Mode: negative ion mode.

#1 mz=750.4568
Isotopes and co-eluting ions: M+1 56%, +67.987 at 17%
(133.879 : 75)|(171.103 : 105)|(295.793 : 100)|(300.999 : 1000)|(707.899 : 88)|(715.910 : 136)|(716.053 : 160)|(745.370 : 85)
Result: Tentative composition C37H69NO12P-. Retention time: 582 s. Energy setting: 40.

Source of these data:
Sample origin: Triticum aestivum
Acquired on: Thermo Q Exactive HF-X Orbitrap
Sample: extract: 80% methanol; strain: Zhoumai 22; material: grain; method: negative polarity, C18; chromatography: Reversed phase; Thermo Hypersil GOLD C18 (100 x 2.1mm, 1.9um); sample source: wheat grains
Project: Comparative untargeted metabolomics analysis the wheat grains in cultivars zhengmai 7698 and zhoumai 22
